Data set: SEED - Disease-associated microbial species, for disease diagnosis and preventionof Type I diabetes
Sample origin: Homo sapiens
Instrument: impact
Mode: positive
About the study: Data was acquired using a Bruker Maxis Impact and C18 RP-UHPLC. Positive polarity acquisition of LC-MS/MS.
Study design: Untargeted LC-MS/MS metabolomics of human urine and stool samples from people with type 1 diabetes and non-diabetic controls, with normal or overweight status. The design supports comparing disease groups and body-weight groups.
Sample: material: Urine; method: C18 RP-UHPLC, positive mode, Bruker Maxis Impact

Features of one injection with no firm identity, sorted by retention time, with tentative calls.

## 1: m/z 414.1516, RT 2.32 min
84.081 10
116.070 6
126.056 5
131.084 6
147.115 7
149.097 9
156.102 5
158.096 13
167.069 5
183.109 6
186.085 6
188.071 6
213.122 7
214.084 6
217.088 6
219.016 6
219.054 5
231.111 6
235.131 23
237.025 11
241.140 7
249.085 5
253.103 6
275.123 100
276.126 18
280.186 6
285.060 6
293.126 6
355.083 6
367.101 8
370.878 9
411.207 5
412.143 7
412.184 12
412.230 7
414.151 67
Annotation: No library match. No confident formula. Fragments with one fitting formula: 116.070 C5H10NO2+, 84.081 C5H10N+.

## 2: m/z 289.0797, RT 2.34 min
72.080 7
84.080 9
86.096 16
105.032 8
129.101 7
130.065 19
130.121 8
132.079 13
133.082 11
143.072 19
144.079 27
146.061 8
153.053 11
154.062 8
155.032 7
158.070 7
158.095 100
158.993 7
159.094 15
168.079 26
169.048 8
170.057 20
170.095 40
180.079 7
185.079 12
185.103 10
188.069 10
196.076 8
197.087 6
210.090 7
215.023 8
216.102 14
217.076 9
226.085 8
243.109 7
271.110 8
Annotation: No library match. No confident formula. Fragments with one fitting formula: 86.096 C5H12N+, 84.080 C5H10N+, 72.080 C4H10N+.

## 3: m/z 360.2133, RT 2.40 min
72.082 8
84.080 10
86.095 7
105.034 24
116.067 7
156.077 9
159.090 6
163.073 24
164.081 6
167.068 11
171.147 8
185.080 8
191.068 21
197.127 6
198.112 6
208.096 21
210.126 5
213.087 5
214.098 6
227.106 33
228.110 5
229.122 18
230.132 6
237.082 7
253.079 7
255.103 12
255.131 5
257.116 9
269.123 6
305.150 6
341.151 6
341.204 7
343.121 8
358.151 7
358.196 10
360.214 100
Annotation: Best ion formula, uncertain: C21H30NO4+. A better scan would help confirm this. Estimated probability 0.75.
Assigned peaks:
  m/z 72.082 C4H10N+
  m/z 84.080 C5H10N+
  m/z 86.095 C5H12N+
  m/z 105.034 C7H5O+
  m/z 167.068 C9H11O3+
  m/z 185.080 C9H13O4+
  m/z 191.068 C11H11O3+
  m/z 198.112 C10H16NO3+
  m/z 208.096 C11H14NO3+
  m/z 210.126 C15H16N+
  m/z 227.106 C15H15O2+
  m/z 229.122 C15H17O2+
  m/z 257.116 C16H17O3+
  m/z 360.214 precursor

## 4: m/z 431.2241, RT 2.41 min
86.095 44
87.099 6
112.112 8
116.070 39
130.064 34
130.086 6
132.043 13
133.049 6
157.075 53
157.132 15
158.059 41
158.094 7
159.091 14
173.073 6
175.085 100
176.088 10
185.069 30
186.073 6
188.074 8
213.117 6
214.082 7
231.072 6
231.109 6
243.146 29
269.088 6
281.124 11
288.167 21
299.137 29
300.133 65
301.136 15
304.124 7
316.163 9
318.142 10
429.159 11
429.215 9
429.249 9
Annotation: Ion C22H31N4O5+, likely [M+H]+ of C22H30N4O5; structure open. Estimated probability 0.81.
Assigned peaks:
  m/z 86.095 C5H12N+
  m/z 112.112 C7H14N+
  m/z 116.070 C5H10NO2+
  m/z 130.064 C9H8N+
  m/z 130.086 C6H12NO2+
  m/z 132.043 C8H6NO+
  m/z 157.075 C10H9N2+
  m/z 157.132 C8H17N2O+
  m/z 158.059 C10H8NO+
  m/z 159.091 C10H11N2+
  m/z 175.085 C10H11N2O+
  m/z 185.069 C11H9N2O+
  m/z 213.117 C5H17N4O5+
  m/z 214.082 C8H12N3O4+
  m/z 231.072 C7H11N4O5+
  m/z 281.124 C12H17N4O4+
  m/z 300.133 C16H18N3O3+
  m/z 316.163 C17H22N3O3+
  m/z 318.142 C16H20N3O4+

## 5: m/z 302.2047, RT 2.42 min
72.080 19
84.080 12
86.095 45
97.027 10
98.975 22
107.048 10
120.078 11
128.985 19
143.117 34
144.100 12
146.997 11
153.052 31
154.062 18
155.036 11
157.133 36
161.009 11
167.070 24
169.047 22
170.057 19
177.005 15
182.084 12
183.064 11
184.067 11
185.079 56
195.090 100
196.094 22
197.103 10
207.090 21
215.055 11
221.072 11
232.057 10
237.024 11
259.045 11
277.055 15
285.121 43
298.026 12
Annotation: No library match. No confident formula. Fragments with one fitting formula: 86.095 C5H12N+, 84.080 C5H10N+, 72.080 C4H10N+.

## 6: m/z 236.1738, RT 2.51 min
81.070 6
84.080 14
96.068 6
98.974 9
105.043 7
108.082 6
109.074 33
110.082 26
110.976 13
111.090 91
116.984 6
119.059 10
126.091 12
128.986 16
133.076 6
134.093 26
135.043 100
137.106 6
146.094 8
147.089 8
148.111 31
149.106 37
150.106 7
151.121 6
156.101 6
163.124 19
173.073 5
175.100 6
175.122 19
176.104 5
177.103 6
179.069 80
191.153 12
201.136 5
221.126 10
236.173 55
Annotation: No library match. No confident formula. Mass differences fit CH3NO to 191.153. Fragments with one fitting formula: 108.082 C7H10N+, 84.080 C5H10N+.

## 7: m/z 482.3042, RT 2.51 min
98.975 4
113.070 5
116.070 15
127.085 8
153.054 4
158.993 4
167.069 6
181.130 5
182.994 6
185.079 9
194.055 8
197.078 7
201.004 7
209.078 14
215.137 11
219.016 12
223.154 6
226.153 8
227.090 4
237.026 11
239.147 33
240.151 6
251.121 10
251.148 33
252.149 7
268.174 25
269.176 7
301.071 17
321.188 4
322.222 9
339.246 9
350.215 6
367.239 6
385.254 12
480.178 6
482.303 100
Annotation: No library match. No confident formula. Fragments with one fitting formula: 116.070 C5H10NO2+.

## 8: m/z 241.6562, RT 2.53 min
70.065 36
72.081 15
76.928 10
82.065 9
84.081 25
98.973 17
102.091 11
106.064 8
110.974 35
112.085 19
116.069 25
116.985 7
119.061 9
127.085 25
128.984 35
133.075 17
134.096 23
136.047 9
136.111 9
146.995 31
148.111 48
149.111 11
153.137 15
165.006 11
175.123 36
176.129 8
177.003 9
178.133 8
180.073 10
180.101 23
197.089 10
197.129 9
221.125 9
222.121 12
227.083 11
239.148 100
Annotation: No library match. No confident formula.

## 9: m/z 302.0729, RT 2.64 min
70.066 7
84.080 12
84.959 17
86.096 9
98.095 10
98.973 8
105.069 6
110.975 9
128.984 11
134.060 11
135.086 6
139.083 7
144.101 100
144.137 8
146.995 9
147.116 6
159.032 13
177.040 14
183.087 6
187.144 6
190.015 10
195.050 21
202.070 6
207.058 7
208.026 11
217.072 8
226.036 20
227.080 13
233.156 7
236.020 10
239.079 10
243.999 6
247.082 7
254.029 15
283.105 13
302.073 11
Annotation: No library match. No confident formula. Fragments with one fitting formula: 98.095 C6H12N+, 86.096 C5H12N+, 84.080 C5H10N+, 70.066 C4H8N+.

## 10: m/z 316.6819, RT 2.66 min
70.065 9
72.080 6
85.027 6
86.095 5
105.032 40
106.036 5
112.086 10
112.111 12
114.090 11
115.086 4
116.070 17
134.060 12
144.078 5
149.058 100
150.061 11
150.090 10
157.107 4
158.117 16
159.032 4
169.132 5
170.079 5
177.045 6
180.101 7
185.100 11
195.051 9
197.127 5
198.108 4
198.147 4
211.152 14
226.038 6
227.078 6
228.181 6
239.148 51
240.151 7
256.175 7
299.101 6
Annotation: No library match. No confident formula. Fragments with one fitting formula: 116.070 C5H10NO2+, 112.111 C7H14N+, 72.080 C4H10N+, 70.065 C4H8N+.

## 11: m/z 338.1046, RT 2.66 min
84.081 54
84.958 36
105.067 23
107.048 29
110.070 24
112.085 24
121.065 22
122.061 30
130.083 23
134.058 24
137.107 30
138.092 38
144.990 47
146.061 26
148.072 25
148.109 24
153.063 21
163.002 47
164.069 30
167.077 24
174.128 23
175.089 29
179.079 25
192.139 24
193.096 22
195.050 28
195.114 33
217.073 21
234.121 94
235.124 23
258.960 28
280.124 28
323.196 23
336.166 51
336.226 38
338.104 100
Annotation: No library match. No confident formula. Fragments with one fitting formula: 84.081 C5H10N+.

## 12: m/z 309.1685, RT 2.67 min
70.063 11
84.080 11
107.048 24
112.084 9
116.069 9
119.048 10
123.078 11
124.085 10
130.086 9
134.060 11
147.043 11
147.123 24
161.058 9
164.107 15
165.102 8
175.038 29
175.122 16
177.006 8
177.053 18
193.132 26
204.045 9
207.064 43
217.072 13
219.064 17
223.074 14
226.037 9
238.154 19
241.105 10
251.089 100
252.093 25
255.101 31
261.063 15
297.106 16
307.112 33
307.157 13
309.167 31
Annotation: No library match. No confident formula. Mass differences fit C5H8 to 241.105. Fragments with one fitting formula: 147.123 C5H15N4O+, 116.069 C5H10NO2+, 84.080 C5H10N+.

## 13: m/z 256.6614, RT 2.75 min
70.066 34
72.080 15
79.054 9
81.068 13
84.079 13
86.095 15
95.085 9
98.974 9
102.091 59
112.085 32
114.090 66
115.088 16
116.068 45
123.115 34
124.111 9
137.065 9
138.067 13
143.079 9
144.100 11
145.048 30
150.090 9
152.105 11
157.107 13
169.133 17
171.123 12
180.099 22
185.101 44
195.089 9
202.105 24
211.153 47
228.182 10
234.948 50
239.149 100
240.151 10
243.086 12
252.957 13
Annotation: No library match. No confident formula.

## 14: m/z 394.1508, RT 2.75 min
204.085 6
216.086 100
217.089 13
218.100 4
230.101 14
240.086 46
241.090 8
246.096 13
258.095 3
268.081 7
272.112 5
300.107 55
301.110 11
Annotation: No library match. Ranked ion formulas (unconfirmed): C16H28NO8S+ (93% of fragment height); C19H24NO8+ (97% of fragment height).

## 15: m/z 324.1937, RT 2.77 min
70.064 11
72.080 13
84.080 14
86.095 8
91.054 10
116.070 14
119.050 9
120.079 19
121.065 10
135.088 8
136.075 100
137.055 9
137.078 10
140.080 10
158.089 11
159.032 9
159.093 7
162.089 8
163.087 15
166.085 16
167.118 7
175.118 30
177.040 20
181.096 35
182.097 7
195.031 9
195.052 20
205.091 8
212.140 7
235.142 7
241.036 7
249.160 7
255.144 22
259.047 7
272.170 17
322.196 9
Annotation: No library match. No confident formula. Fragments with one fitting formula: 116.070 C5H10NO2+, 86.095 C5H12N+, 84.080 C5H10N+, 72.080 C4H10N+, 70.064 C4H8N+.
